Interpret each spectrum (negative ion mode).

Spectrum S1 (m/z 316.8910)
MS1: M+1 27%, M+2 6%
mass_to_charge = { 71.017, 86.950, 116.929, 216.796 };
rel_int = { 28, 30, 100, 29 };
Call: Reads as inorganic or metal-containing ion. (p = 0.65). RT 213 s. Energy setting: 30.

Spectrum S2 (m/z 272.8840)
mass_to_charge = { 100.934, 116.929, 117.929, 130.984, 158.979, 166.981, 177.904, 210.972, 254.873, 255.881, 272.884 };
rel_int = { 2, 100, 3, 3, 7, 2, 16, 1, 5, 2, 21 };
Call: Reads as inorganic or metal-containing ion. (p = 0.80). RT 214 s. Energy setting: 30.

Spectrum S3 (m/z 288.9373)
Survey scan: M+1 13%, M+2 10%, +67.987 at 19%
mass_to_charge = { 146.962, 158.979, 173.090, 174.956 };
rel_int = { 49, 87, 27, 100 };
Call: Reads as inorganic or metal-containing ion. (p = 0.65). RT 214 s. Energy setting: 30.

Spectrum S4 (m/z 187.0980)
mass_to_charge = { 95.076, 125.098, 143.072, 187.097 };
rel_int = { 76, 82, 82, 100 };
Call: Ion C9H15O4-, likely [M-H]- of C9H16O4; structure open. (p = 0.89) The spectrum may be mixed. RT 215 s. Energy setting: 30.
Annotated peaks: 187.097 precursor | 143.072 C7H11O3- (loss of C2H4O) | 125.098 C8H13O- (loss of CH2O3)

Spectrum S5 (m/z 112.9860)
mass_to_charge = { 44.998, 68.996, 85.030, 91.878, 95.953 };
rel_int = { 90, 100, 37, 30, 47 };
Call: Tentatively Trifluoroacetic acid, O=C(O)C(F)(F)F (C2HF3O2, [M-H]-). Much of the strong signal is not assigned to this ion. RT 215 s. Energy setting: 30.

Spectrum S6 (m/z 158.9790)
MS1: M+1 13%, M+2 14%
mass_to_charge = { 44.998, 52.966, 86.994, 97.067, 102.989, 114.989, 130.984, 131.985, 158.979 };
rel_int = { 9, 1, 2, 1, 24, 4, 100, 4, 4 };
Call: Probably not a sample metabolite as such: magnesium adduct ion, MgC3H3O6-. (p = 0.86). RT 216 s. Energy setting: 30.

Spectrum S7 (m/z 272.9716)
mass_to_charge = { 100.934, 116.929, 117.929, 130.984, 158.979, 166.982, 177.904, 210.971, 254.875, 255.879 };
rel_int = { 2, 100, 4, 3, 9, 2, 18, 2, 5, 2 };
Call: Reads as inorganic or metal-containing ion. (p = 0.80) The spectrum may be mixed. RT 216 s. Energy setting: 30.

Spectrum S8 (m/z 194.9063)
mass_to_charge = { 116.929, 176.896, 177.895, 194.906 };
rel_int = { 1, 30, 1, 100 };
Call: Reads as inorganic or metal-containing ion. (p = 0.80). RT 217 s. Energy setting: 30.

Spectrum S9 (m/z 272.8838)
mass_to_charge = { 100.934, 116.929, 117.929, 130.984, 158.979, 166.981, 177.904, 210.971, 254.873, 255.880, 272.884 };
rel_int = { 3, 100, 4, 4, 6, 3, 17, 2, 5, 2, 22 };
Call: Reads as inorganic or metal-containing ion. (p = 0.80). RT 218 s. Energy setting: 30.

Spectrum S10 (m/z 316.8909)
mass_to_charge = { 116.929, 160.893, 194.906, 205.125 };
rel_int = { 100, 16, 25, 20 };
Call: Reads as inorganic or metal-containing ion. (p = 0.65). RT 218 s. Energy setting: 30.

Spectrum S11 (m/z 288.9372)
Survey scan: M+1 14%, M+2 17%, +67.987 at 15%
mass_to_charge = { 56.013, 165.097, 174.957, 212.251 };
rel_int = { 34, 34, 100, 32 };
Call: Reads as inorganic or metal-containing ion. A better scan would help confirm this. (p = 0.78). RT 218 s. Energy setting: 30.

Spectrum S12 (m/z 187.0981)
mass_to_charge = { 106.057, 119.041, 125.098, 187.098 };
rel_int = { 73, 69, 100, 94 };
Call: Ion C9H15O4-, likely [M-H]- of C9H16O4; structure open. The spectrum may be mixed. RT 219 s. Energy setting: 30.

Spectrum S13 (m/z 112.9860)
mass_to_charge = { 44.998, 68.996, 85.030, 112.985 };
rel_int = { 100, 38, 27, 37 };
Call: Ion formula C2F3O2-; adduct and structure open. RT 219 s. Energy setting: 30.

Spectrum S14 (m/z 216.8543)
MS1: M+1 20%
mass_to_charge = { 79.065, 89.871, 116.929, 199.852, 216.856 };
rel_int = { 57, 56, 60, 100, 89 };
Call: Reads as inorganic or metal-containing ion. (p = 0.65). RT 220 s. Energy setting: 30.

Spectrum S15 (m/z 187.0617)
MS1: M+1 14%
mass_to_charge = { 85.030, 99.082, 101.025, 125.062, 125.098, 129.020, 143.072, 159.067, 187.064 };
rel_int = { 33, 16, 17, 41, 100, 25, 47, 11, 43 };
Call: Ion C8H11O5-, likely [M-H]- of C8H12O5; structure open. (p = 0.78). RT 220 s. Energy setting: 30.
Ranked candidates for C8H12O5 [M-H]-: 5-ethyl-5-hydroxy-2,2-dimethyl-1,3-dioxane-4,6-dione, CCC1(O)C(=O)OC(C)(C)OC1=O, p=0.17 | 3-(2,2-dimethyl-5-oxo-1,3-dioxolan-4-yl)propanoic acid, CC1(C)OC(=O)C(CCC(=O)O)O1, p=0.11 | other, p=0.72
Annotated peaks: 159.067 C7H11O4- (loss of CO) | 143.072 C7H11O3- (loss of CO2) | 129.020 C5H5O4- (loss of C3H6O) | 125.062 C7H9O2- (loss of CH2O3) | 101.025 C4H5O3- (loss of C4H6O2) | 99.082 C6H11O- (loss of C2O4) | 85.030 C4H5O2-

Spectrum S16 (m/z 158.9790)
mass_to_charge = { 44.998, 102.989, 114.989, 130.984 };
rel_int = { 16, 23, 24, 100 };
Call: Probably not a sample metabolite as such: magnesium adduct ion, MgC3H3O6-. (p = 0.86). RT 220 s. Energy setting: 30.

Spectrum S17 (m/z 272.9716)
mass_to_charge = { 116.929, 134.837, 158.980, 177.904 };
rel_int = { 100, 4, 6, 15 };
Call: Reads as inorganic or metal-containing ion. (p = 0.80) The spectrum may be mixed. RT 221 s. Energy setting: 30.

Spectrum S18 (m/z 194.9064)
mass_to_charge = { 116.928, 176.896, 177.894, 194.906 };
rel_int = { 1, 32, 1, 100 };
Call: Reads as inorganic or metal-containing ion. (p = 0.80). RT 221 s. Energy setting: 30.

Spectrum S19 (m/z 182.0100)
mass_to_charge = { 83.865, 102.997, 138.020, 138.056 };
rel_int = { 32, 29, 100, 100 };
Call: Ion C7H4NO5-, likely [M-H]- of C7H5NO5; structure open. Much of the strong signal is not assigned to this ion. The spectrum may be mixed. RT 221 s. Energy setting: 30.

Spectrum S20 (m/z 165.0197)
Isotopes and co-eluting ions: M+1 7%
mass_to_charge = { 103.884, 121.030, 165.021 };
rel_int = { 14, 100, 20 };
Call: Ion C8H5O4-, likely [M-H]- of C8H6O4; structure open. (p = 0.86). RT 221 s. Energy setting: 30.
Annotated peaks: 165.021 precursor | 121.030 C7H5O2- (loss of CO2)

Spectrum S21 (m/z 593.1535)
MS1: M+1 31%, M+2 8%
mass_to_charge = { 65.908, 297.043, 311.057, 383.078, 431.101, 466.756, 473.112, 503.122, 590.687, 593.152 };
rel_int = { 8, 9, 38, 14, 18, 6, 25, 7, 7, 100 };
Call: [M-H]- of C27H30O15; a weak lead is Saponarin, O=c1cc(-c2ccc(O)cc2)oc2cc(OC3OC(CO)C(O)C(O)C3O)c(C3OC(CO)C(O)C(O)C3O)c(O)c12 or something close to it. Class: Flavonoids. (p = 0.61). RT 222 s. Energy setting: 30.
Ranked candidates for C27H30O15 [M-H]-: Saponarin, O=c1cc(-c2ccc(O)cc2)oc2cc(OC3OC(CO)C(O)C(O)C3O)c(C3OC(CO)C(O)C(O)C3O)c(O)c12, p=0.61 | Isosaponarin, O=c1cc(-c2ccc(OC3OC(CO)C(O)C(O)C3O)cc2)oc2cc(O)c(C3OC(CO)C(O)C(O)C3O)c(O)c12, p=0.10 | 4'-O-Glucosylvitexin, O=c1cc(-c2ccc(OC3OC(CO)C(O)C(O)C3O)cc2)oc2c(C3OC(CO)C(O)C(O)C3O)c(O)cc(O)c12, p=0.06 | O=c1cc(-c2ccc(OC3OC(CO)C(O)C(O)C3O)cc2)oc2cc(O)c(O)c(C3OC(CO)C(O)C(O)C3O)c12, p=0.03 | other, p=0.20
Annotated peaks: 593.152 precursor | 503.122 C24H23O12- (loss of C3H6O3) | 473.112 C23H21O11- | 431.101 C21H19O10- | 383.078 C20H15O8- | 311.057 C17H11O6-

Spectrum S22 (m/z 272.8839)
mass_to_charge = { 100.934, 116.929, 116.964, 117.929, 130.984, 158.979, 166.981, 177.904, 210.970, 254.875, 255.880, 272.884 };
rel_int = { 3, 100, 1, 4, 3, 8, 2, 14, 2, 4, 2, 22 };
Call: Reads as inorganic or metal-containing ion. (p = 0.80). RT 222 s. Energy setting: 30.

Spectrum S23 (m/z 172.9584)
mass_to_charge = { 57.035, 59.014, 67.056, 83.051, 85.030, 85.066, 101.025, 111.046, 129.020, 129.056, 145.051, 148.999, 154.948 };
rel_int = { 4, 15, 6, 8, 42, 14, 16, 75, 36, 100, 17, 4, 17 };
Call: No confident formula. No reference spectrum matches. The spectrum may be mixed. RT 222 s. Energy setting: 30.

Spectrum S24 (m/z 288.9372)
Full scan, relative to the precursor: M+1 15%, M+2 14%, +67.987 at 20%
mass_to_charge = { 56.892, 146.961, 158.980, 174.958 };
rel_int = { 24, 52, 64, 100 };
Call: Reads as inorganic or metal-containing ion. (p = 0.65). RT 222 s. Energy setting: 30.

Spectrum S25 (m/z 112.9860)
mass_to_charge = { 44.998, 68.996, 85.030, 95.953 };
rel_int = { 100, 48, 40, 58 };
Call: Ion formula C2F3O2-; adduct and structure open. Much of the strong signal is not assigned to this ion. RT 224 s. Energy setting: 30.

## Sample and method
Acquired on: Thermo Orbitrap Exploris 120
Preparation in this study: Milk culture extracted with methanol and methyl tert-butyl ether, filtered 0.22 um; reversed-phase UHPLC (HSS T3) on Orbitrap, full scan m/z 70-1050, positive and negative ESI; Compound Discoverer.
Treatment: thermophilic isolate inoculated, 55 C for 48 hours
Material: sterilized milk culture
Group: thermophile
Strain: isolate CR2
Method: negative ion mode
Title: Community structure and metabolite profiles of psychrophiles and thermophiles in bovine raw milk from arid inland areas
